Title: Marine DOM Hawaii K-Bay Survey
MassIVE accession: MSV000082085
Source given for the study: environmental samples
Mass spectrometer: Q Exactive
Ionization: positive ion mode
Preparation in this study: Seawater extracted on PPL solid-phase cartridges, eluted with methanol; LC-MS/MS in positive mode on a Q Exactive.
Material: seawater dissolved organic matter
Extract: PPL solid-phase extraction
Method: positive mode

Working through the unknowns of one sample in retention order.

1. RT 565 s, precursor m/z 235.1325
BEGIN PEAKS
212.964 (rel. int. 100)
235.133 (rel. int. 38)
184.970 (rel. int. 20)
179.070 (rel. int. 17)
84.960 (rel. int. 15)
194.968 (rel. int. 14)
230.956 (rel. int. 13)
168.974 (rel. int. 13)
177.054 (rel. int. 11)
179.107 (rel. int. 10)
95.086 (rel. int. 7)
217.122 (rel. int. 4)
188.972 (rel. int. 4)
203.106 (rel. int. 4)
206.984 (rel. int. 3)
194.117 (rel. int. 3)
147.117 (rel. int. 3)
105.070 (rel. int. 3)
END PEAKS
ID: Best ion formula, uncertain: C14H19O3+. This scan alone may not settle the call. Much of the strong signal is not assigned to this ion.

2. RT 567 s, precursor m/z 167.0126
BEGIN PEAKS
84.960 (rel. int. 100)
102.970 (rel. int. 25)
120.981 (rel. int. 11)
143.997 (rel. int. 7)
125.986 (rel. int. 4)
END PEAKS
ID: Reads as inorganic or metal-containing ion. (p = 0.80)

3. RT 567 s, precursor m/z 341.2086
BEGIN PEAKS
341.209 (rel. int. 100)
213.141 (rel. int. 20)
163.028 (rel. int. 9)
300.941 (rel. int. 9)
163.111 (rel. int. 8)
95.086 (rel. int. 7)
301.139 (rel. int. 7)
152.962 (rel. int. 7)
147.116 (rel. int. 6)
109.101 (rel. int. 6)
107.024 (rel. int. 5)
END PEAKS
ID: The ion is C20H30NaO3+. This ion alone may not settle the call.

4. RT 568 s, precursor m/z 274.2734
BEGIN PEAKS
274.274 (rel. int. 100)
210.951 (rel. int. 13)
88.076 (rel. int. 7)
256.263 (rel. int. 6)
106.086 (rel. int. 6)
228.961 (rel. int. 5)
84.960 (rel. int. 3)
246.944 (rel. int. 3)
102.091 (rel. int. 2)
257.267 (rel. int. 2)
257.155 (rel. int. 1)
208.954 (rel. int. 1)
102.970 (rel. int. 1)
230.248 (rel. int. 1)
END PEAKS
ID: The ion is C16H36NO2+.

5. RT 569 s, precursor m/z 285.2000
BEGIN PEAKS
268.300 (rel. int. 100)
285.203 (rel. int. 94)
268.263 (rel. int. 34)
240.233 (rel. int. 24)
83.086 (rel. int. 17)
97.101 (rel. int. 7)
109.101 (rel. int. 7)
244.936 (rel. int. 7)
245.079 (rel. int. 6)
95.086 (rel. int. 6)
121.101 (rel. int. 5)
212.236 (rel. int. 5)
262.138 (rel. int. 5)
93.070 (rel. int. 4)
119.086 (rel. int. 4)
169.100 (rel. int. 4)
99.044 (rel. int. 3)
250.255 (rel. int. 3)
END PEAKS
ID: By mass alone: 121.101 C9H13+, 109.101 C8H13+, 97.101 C7H13+, 95.086 C7H11+, 83.086 C6H11+.

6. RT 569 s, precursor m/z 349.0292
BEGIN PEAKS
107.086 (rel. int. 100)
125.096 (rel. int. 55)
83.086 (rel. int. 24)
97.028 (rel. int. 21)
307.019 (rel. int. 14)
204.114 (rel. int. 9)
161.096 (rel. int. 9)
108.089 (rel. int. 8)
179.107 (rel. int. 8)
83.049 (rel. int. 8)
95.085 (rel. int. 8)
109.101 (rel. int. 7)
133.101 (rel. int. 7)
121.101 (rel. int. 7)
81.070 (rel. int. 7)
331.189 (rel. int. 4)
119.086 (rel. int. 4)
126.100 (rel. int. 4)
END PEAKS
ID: Neutral losses: C2H2O to 307.019. By mass alone: 133.101 C10H13+, 125.096 C8H13O+, 121.101 C9H13+, 109.101 C8H13+, 107.086 C8H11+, 97.028 C5H5O2+, 95.085 C7H11+, 83.086 C6H11+, 83.049 C5H7O+, 81.070 C6H9+. Formula candidates: C14H14BrN4O2+, score 0.44.

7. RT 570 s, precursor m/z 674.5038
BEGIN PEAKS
117.091 (rel. int. 100) C6H13O2+
175.133 (rel. int. 39) C9H19O3+
115.075 (rel. int. 14) C6H11O2+
233.175 (rel. int. 13) C12H25O4+
447.345 (rel. int. 8)
118.094 (rel. int. 6)
176.136 (rel. int. 5)
101.096 (rel. int. 4) C6H13O+
99.081 (rel. int. 4) C6H11O+
END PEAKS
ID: [M+NH4]+ of C33H68O12, probably PPG (11), CC(O)COC(C)COC(C)COC(C)COC(C)COC(C)COC(C)COC(C)COC(C)COC(C)COC(C)CO. Likely class: Organooxygen compounds. (p = 0.71).
Candidates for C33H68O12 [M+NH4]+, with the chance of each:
- PPG (11), CC(O)COC(C)COC(C)COC(C)COC(C)COC(C)COC(C)COC(C)COC(C)COC(C)COC(C)CO, p=0.71
- not listed, p=0.29

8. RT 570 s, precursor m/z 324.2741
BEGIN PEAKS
89.060 (rel. int. 100) C4H9O2+ (piece *CCOCCO)
195.123 (rel. int. 95) C8H19O5+ (piece *OCCOCCOCCOCCO)
133.086 (rel. int. 53) C6H13O3+ (piece *CCOCCOCCO)
307.247 (rel. int. 19) C16H35O5+ (NH3 lost)
177.112 (rel. int. 13) C8H17O4+ (piece *CCOCCOCCOCCO)
196.126 (rel. int. 10)
107.070 (rel. int. 8) C4H11O3+ (piece *OCCOCCO)
151.097 (rel. int. 8) C6H15O4+ (piece *OCCOCCOCCO)
87.044 (rel. int. 7) C4H7O2+
134.089 (rel. int. 5)
308.250 (rel. int. 4)
END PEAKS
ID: [M+NH4]+ of C16H34O5, probably CCCCCCCCOCCOCCOCCOCCO. Likely class: Organooxygen compounds. (p = 0.72).
Candidates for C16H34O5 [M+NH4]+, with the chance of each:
- CCCCCCCCOCCOCCOCCOCCO, p=0.72
- not listed, p=0.28

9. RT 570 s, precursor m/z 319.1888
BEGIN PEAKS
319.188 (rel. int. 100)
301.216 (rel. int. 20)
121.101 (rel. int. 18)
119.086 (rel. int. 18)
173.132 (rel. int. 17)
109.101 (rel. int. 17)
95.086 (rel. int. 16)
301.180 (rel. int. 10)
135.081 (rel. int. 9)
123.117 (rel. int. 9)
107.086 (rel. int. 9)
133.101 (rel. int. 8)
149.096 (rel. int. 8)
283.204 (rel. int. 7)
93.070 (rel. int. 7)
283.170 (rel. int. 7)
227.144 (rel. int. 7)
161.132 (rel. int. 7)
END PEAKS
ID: Neutral losses: C6H10O4 to 173.132. By mass alone: 173.132 C13H17+, 161.132 C12H17+, 149.096 C10H13O+, 135.081 C9H11O+, 133.101 C10H13+, 123.117 C9H15+, 121.101 C9H13+, 119.086 C9H11+, 109.101 C8H13+, 107.086 C8H11+, 95.086 C7H11+, 93.070 C7H9+.

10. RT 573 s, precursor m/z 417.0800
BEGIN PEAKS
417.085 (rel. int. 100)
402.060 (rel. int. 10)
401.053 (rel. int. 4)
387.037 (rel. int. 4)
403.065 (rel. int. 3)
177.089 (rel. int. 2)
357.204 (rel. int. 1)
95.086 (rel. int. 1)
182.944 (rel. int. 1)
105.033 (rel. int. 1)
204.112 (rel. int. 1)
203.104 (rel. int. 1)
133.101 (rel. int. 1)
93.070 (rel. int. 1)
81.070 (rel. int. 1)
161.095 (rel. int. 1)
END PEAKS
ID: By mass alone: 133.101 C10H13+, 95.086 C7H11+, 93.070 C7H9+, 81.070 C6H9+.

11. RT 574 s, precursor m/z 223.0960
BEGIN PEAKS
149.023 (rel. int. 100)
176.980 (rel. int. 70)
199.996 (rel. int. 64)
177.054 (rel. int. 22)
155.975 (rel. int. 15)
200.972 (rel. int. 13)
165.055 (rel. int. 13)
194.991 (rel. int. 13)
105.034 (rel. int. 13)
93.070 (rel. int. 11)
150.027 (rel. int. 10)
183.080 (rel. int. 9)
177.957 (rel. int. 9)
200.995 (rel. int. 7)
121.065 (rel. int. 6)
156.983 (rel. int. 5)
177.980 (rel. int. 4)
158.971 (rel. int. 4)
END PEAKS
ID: [M+H]+ of C12H14O4, probably Diethyl phthalate, CCOC(=O)c1ccccc1C(=O)OCC. Much of the strong signal is not assigned to this ion.

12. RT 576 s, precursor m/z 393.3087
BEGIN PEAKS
393.308 (rel. int. 100) precursor
335.302 (rel. int. 58) C19H40N2NaO+ (C2H2O2 lost)
126.053 (rel. int. 54) C4H9NNaO2+
290.245 (rel. int. 47) C17H33NNaO+ (C4H9NO2 lost)
268.263 (rel. int. 20) C17H34NO+ (C4H8NNaO2 lost)
336.306 (rel. int. 16)
291.248 (rel. int. 7)
123.080 (rel. int. 6) C8H11O+
377.061 (rel. int. 5)
149.024 (rel. int. 5)
299.198 (rel. int. 4)
341.193 (rel. int. 4)
135.080 (rel. int. 4) C9H11O+
269.266 (rel. int. 4)
107.086 (rel. int. 4) C8H11+
187.112 (rel. int. 3) C13H15O+
137.096 (rel. int. 3) C9H13O+
145.102 (rel. int. 3) C11H13+
END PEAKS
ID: [M+Na]+ of C21H42N2O3; probably Myristamidopropyl betaine, CCCCCCCCCCCCCC(=O)NCCC[N+](C)(C)CC(=O)[O-] or a near isomer. Likely class: Carboxylic acids and derivatives. (p = 0.71).
Candidates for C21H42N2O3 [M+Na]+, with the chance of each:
- Myristamidopropyl betaine, CCCCCCCCCCCCCC(=O)NCCC[N+](C)(C)CC(=O)[O-], p=0.71
- not listed, p=0.29

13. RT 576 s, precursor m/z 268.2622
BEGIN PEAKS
268.263 (rel. int. 100) precursor
109.101 (rel. int. 13) C8H13+ (C9H21NO lost)
95.086 (rel. int. 12) C7H11+ (C10H23NO lost)
90.976 (rel. int. 11)
81.070 (rel. int. 7) C6H9+ (C11H25NO lost)
251.201 (rel. int. 6)
107.086 (rel. int. 5) C8H11+ (C9H23NO lost)
135.117 (rel. int. 4) C10H15+ (C7H19NO lost)
93.070 (rel. int. 4) C7H9+ (C10H25NO lost)
147.117 (rel. int. 4) C11H15+ (C6H19NO lost)
228.232 (rel. int. 4) C14H30NO+ (C3H4 lost)
121.101 (rel. int. 4) C9H13+ (C8H21NO lost)
83.085 (rel. int. 4) C6H11+ (C11H23NO lost)
159.117 (rel. int. 4)
133.064 (rel. int. 4)
195.102 (rel. int. 3)
119.086 (rel. int. 3) C9H11+ (C8H23NO lost)
216.969 (rel. int. 3)
END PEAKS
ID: Best ion formula, uncertain: C17H34NO+. This scan alone may not settle the call. (p = 0.78)

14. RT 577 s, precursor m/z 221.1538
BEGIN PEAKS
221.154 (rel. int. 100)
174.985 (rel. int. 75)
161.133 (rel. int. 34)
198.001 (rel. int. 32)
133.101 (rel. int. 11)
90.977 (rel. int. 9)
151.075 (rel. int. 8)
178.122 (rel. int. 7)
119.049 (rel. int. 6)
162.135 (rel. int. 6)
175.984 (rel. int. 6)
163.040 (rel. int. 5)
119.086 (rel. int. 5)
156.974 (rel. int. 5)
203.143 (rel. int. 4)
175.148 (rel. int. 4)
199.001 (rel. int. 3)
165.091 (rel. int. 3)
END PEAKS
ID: The ion is C14H21O2+.

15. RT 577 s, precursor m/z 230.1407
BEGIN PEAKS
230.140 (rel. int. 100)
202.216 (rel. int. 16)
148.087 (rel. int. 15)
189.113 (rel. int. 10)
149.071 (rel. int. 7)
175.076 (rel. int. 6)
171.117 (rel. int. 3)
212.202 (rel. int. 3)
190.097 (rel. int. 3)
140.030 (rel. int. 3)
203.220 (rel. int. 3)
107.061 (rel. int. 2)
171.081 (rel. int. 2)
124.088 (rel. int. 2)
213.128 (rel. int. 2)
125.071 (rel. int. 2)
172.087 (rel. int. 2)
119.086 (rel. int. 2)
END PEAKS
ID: The ion is C12H16N5+. This scan alone may not settle the call.
